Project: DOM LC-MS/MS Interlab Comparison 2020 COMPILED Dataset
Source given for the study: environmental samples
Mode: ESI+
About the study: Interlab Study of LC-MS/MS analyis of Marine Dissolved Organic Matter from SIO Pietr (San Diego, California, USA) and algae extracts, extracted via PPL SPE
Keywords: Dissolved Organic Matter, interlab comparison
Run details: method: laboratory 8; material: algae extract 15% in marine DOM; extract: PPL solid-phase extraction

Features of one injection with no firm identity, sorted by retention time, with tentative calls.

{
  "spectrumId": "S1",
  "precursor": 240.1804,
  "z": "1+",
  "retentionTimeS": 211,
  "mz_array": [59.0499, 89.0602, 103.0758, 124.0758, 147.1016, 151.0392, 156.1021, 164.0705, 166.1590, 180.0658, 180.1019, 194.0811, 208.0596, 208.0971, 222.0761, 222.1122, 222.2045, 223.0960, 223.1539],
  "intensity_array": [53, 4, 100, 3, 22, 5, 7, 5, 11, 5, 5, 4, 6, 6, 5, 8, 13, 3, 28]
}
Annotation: [M+NH4]+ of C10H22O5, probably Tetraglyme, COCCOCCOCCOCCOC. Likely class: Organooxygen compounds.
Chance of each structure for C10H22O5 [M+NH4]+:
Tetraglyme, COCCOCCOCCOCCOC: 0.89
not listed: 0.11
Annotated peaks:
59.0499 C3H7O+
103.0758 C5H11O2+
147.1016 C7H15O3+ (C3H11NO2 lost)
156.1021 C8H14NO2+ (C2H12O3 lost)
223.1539 C10H23O5+ (NH3 lost)

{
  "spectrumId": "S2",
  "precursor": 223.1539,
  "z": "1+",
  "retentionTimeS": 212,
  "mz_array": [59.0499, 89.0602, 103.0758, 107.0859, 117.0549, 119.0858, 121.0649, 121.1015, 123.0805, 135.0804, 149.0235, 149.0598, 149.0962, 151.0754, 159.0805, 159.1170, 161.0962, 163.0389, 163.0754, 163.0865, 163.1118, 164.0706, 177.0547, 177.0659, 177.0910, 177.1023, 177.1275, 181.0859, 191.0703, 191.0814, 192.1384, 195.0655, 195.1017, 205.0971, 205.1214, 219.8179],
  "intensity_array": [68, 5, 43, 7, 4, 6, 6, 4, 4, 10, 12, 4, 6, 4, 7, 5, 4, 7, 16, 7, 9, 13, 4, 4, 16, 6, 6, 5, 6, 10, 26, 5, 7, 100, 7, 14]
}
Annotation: C10H23O5+; most likely C10H22O5 as [M+H]+. No structure assigned.

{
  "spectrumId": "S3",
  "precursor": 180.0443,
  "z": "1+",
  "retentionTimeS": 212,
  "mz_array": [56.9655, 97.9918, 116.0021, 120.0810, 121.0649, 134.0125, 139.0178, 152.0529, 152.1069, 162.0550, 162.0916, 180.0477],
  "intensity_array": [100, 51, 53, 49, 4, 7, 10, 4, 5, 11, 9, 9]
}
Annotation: Likely calcium adduct ion: CaC6H10N3O+.

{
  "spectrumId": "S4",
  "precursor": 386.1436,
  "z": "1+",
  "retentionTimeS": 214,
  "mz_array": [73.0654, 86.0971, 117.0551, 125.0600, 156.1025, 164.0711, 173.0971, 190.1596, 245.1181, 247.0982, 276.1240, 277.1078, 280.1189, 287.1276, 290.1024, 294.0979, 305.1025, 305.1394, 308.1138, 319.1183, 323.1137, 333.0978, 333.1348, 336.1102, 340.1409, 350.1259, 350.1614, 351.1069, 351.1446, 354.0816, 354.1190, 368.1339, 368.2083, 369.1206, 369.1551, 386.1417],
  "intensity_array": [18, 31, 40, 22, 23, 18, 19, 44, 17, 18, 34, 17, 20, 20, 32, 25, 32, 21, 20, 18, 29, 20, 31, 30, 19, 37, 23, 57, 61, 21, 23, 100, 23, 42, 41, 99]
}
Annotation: Ion formula probably C17H24NO9+. A better scan would help confirm this.
Annotated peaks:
73.0654 C4H9O+
117.0551 C5H9O3+
125.0600 C7H9O2+
156.1025 C8H14NO2+
164.0711 C9H10NO2+
173.0971 C12H13O+
190.1596 C13H20N+
245.1181 C15H17O3+
276.1240 C15H18NO4+
277.1078 C15H17O5+
280.1189 C14H18NO5+
290.1024 C15H16NO5+ (C2H8O4 lost)
294.0979 C14H16NO6+ (C3H8O3 lost)
305.1025 C16H17O6+ (CH7NO3 lost)
308.1138 C15H18NO6+ (C2H6O3 lost)
323.1137 C16H19O7+ (CH5NO2 lost)
333.0978 C17H17O7+ (2 H2O + NH3 lost)
354.1190 C16H20NO8+ (CH4O lost)
368.1339 C17H22NO8+ (H2O lost)
386.1417 C17H24NO9+ precursor

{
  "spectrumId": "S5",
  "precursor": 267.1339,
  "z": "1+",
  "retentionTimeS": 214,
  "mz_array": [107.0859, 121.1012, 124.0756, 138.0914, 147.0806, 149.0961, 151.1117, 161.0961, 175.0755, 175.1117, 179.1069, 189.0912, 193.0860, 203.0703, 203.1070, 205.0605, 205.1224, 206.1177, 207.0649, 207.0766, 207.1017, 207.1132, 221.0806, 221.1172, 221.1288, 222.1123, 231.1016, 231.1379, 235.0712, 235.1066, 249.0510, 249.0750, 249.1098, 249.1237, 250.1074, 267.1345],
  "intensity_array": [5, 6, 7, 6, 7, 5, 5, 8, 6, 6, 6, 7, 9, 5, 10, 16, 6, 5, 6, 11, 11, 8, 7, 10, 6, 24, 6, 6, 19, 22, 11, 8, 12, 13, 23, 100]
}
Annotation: Ion formula probably C13H19N2O4+.
Annotated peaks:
107.0859 C8H11+
121.1012 C9H13+
124.0756 C7H10NO+
138.0914 C8H12NO+
147.0806 C10H11O+
149.0961 C10H13O+
151.1117 C10H15O+
161.0961 C11H13O+
175.0755 C11H11O2+ (C2H8N2O2 lost)
175.1117 C12H15O+ (CH4N2O3 lost)
179.1069 C11H15O2+ (C2H4N2O2 lost)
189.0912 C12H13O2+ (CH6N2O2 lost)
193.0860 C11H13O3+ (C2H6N2O lost)
203.0703 C12H11O3+ (CH8N2O lost)
205.0605 C10H9N2O3+ (C3H10O lost)
206.1177 C12H16NO2+ (CH3NO2 lost)
207.0649 C11H11O4+ (C2H8N2 lost)
207.0766 C10H11N2O3+ (C3H8O lost)
207.1017 C12H15O3+ (CH4N2O lost)
207.1132 C11H15N2O2+ (C2H4O2 lost)
221.0806 C12H13O4+ (CH6N2 lost)
221.1288 C12H17N2O2+ (CH2O2 lost)
222.1123 C12H16NO3+ (CH3NO lost)
249.1237 C13H17N2O3+ (H2O lost)
250.1074 C13H16NO4+ (NH3 lost)
267.1345 C13H19N2O4+ precursor

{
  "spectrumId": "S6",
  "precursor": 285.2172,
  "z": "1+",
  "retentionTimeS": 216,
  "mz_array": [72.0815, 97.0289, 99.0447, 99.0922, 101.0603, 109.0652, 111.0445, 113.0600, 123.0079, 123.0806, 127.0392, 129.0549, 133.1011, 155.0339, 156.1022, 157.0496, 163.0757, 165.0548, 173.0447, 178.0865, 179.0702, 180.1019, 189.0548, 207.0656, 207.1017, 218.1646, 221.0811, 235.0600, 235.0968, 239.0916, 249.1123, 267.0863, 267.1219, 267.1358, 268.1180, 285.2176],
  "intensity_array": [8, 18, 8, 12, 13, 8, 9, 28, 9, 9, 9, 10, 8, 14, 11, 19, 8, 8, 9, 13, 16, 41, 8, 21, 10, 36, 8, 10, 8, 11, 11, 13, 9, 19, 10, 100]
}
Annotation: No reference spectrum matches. Formula: undetermined. Fragments with one fitting formula: 156.1022 C8H14NO2+, 133.1011 C10H13+, 129.0549 C6H9O3+, 127.0392 C6H7O3+, 123.0806 C8H11O+, 113.0600 C6H9O2+, 111.0445 C6H7O2+, 109.0652 C7H9O+, 101.0603 C5H9O2+, 99.0922 C5H11N2+, 99.0447 C5H7O2+, 97.0289 C5H5O2+.

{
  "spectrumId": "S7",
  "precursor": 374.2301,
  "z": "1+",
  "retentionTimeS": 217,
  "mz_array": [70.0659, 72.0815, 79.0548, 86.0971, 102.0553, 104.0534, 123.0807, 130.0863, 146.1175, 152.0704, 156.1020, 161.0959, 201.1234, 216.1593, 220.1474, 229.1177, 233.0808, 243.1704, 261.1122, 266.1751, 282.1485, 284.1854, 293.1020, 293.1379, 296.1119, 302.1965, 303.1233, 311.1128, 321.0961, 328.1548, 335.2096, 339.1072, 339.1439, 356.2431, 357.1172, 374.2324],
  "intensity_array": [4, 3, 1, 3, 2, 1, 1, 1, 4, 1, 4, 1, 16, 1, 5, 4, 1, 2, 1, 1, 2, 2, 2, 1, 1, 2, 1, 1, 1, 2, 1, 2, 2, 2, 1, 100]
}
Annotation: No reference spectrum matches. Formula: undetermined. Fragments with one fitting formula: 156.1020 C8H14NO2+, 152.0704 C8H10NO2+, 146.1175 C7H16NO2+, 130.0863 C6H12NO2+, 123.0807 C8H11O+, 102.0553 C4H8NO2+, 86.0971 C5H12N+. Often a marker: 86.0971 (leucine or isoleucine immonium); isomers are possible.

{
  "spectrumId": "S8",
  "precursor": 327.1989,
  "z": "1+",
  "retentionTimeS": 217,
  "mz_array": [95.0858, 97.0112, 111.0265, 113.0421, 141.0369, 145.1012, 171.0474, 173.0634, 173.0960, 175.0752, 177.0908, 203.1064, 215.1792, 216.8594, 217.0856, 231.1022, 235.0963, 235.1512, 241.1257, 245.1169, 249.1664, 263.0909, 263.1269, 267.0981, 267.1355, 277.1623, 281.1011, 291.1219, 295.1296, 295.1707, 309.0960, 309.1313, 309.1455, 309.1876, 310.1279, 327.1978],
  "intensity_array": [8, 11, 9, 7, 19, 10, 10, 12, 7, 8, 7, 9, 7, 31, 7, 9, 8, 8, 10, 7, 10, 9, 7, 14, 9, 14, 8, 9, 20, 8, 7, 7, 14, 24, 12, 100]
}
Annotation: The ion is C18H31O3S+. A better scan would help confirm this.

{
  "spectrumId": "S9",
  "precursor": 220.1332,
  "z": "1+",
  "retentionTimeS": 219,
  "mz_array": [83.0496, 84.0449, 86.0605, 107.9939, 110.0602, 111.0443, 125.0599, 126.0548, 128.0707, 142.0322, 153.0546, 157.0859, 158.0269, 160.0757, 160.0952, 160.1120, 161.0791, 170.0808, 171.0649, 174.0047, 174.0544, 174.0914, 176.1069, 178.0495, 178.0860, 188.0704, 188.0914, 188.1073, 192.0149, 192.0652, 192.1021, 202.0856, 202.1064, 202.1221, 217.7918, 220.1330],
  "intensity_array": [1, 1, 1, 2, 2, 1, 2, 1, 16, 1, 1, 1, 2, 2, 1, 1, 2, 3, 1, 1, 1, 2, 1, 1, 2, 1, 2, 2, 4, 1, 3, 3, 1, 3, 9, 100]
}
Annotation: Ion formula probably C13H18NO2+.
Annotated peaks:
83.0496 C5H7O+
84.0449 C4H6NO+
86.0605 C4H8NO+
110.0602 C6H8NO+
111.0443 C6H7O2+
125.0599 C7H9O2+ (C6H9N lost)
126.0548 C6H8NO2+ (C7H10 lost)
128.0707 C6H10NO2+ (C7H8 lost)
160.0757 C10H10NO+ (C3H8O lost)
160.1120 C11H14N+ (C2H4O2 lost)
174.0914 C11H12NO+ (C2H6O lost)
176.1069 C11H14NO+ (C2H4O lost)
178.0860 C10H12NO2+ (C3H6 lost)
188.1073 C12H14NO+ (CH4O lost)
192.1021 C11H14NO2+ (C2H4 lost)
202.1221 C13H16NO+ (H2O lost)
220.1330 C13H18NO2+ precursor

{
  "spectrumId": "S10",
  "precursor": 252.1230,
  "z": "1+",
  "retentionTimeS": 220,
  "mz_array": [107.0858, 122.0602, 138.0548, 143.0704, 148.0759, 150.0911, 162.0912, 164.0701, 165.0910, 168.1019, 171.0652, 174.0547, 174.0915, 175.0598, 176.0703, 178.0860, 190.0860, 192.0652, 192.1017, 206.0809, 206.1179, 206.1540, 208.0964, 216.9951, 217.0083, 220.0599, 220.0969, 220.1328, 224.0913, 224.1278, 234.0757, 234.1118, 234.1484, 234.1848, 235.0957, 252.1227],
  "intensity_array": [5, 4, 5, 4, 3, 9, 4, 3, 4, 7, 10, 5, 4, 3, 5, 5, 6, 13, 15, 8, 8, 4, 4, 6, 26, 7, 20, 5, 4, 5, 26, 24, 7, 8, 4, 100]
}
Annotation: C13H18NO4+; most likely C13H17NO4 as [M+H]+. No structure assigned.
Annotated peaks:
107.0858 C8H11+
122.0602 C7H8NO+
138.0548 C7H8NO2+
143.0704 C7H11O3+
148.0759 C9H10NO+
150.0911 C9H12NO+
162.0912 C10H12NO+ (C3H6O3 lost)
164.0701 C9H10NO2+ (C4H8O2 lost)
165.0910 C10H13O2+ (C3H5NO2 lost)
168.1019 C9H14NO2+ (C4H4O2 lost)
171.0652 C8H11O4+ (C5H7N lost)
174.0547 C10H8NO2+ (C3H10O2 lost)
174.0915 C11H12NO+ (C2H6O3 lost)
176.0703 C10H10NO2+ (C3H8O2 lost)
178.0860 C10H12NO2+ (C3H6O2 lost)
190.0860 C11H12NO2+ (C2H6O2 lost)
192.0652 C10H10NO3+ (C3H8O lost)
192.1017 C11H14NO2+ (C2H4O2 lost)
206.0809 C11H12NO3+ (C2H6O lost)
206.1179 C12H16NO2+ (CH2O2 lost)
208.0964 C11H14NO3+ (C2H4O lost)
220.0969 C12H14NO3+ (CH4O lost)
224.0913 C11H14NO4+ (C2H4 lost)
224.1278 C12H18NO3+ (CO lost)
252.1227 C13H18NO4+ precursor

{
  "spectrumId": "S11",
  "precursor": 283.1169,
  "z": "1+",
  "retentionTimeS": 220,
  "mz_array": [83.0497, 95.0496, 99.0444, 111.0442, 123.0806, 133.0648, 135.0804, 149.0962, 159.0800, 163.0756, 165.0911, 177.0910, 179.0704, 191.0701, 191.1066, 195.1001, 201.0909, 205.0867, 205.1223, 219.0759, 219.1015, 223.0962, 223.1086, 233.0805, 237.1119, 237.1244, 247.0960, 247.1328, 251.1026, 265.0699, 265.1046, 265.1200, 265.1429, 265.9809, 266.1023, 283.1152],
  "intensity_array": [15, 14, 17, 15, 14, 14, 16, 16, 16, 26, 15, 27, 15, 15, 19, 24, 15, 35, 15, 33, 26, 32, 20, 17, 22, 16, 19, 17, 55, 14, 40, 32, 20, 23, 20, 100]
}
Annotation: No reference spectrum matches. Formula: undetermined. Losses from the precursor: 2 H2O to 247.0960, CH2O2 to 237.1119, C2H4O2 to 223.0962, CH2O2 + H2O to 219.1015. Fragments with one fitting formula: 149.0962 C10H13O+, 135.0804 C9H11O+, 123.0806 C8H11O+, 111.0442 C6H7O2+, 99.0444 C5H7O2+, 95.0496 C6H7O+, 83.0497 C5H7O+.

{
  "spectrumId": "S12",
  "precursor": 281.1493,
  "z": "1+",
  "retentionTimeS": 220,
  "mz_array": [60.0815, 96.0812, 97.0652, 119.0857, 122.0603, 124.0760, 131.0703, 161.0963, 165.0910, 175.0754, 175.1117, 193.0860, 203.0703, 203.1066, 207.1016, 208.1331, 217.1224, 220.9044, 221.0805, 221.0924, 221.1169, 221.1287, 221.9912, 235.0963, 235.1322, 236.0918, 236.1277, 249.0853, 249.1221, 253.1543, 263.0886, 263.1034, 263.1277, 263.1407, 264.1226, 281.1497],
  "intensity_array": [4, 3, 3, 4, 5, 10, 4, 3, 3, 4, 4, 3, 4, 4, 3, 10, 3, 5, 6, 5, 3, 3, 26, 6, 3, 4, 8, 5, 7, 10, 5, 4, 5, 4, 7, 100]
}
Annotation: C14H21N2O4+; most likely C14H20N2O4 as [M+H]+. No structure assigned. A better scan would help confirm this.
Annotated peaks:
60.0815 C3H10N+
96.0812 C6H10N+
97.0652 C6H9O+
119.0857 C9H11+
122.0603 C7H8NO+
124.0760 C7H10NO+
131.0703 C6H11O3+
161.0963 C11H13O+
165.0910 C10H13O2+
175.0754 C11H11O2+
175.1117 C12H15O+
193.0860 C11H13O3+ (C3H8N2O lost)
203.0703 C12H11O3+ (C2H10N2O lost)
203.1066 C13H15O2+ (CH6N2O2 lost)
207.1016 C12H15O3+ (C2H6N2O lost)
208.1331 C12H18NO2+ (C2H3NO2 lost)
221.0805 C12H13O4+ (C2H8N2 lost)
221.0924 C11H13N2O3+ (C3H8O lost)
221.1169 C13H17O3+ (CH4N2O lost)
221.1287 C12H17N2O2+ (C2H4O2 lost)
235.0963 C13H15O4+ (CH6N2 lost)
236.0918 C12H14NO4+ (C2H7N lost)
236.1277 C13H18NO3+ (CH3NO lost)
253.1543 C13H21N2O3+ (CO lost)
281.1497 C14H21N2O4+ precursor

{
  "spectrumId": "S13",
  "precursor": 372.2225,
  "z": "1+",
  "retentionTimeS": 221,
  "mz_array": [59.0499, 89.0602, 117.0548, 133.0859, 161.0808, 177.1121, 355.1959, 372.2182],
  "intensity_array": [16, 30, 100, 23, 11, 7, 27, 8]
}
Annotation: [M+NH4]+ of C15H30O9, probably COC(=O)COCCOCCOCCOCCOCCOCCO.
Chance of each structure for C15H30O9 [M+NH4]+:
COC(=O)COCCOCCOCCOCCOCCOCCO: 0.73
O=C(O)CCOCCOCCOCCOCCOCCOCCO: 0.05
not listed: 0.22
Annotated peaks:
59.0499 C3H7O+
89.0602 C4H9O2+
117.0548 C5H9O3+
133.0859 C6H13O3+
161.0808 C7H13O4+
177.1121 C8H17O4+
355.1959 C15H31O9+ (NH3 lost)

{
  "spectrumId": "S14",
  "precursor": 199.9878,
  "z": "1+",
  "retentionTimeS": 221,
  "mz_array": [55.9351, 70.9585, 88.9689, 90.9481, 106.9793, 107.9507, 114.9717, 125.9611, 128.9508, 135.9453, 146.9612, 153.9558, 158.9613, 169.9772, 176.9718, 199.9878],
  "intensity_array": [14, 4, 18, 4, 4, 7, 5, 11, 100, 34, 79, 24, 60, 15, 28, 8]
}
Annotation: Reads as inorganic or metal-containing ion.

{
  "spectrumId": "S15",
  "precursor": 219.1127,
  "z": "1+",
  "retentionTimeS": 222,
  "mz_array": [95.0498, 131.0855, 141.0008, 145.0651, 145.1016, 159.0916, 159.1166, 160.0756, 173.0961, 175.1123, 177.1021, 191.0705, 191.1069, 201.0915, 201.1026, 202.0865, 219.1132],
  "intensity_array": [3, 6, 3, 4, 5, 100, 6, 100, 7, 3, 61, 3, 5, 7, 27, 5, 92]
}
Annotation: [M+H]+ of C12H14N2O2; a weak lead is N-Acetylserotonin, CC(=O)NCCc1c[nH]c2ccc(O)cc12 or something close to it. Likely class: Indoles and derivatives.
Chance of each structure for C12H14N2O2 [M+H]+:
N-Acetylserotonin, CC(=O)NCCc1c[nH]c2ccc(O)cc12: 0.10
N-[2-(2-oxo-1,3-dihydroindol-3-yl)ethyl]acetamide, CC(=O)NCCC1C(=O)Nc2ccccc21: 0.09
1-acetyl-1,2,3,3a,8,8ahexahydropyrrolo[2,3-b]indol-3a-ol, CC(=O)N1CCC2(O)c3ccccc3NC12: 0.04
not listed: 0.77
Annotated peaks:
131.0855 C10H11+ (C2H4N2O2 lost)
145.0651 C10H9O+ (C2H6N2O lost)
145.1016 C11H13+ (CH2N2O2 lost)
159.0916 C10H11N2+ (C2H4O2 lost)
160.0756 C10H10NO+ (C2H5NO lost)
177.1021 C10H13N2O+ (C2H2O lost)
201.1026 C12H13N2O+ (H2O lost)
202.0865 C12H12NO2+ (NH3 lost)
219.1132 C12H15N2O2+ precursor

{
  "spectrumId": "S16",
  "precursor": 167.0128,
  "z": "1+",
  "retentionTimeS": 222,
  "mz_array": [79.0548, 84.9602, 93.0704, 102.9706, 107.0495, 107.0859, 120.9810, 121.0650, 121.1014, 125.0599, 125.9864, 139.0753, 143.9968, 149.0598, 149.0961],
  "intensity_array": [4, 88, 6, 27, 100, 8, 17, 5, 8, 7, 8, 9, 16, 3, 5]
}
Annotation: Reads as inorganic or metal-containing ion. A better scan would help confirm this.
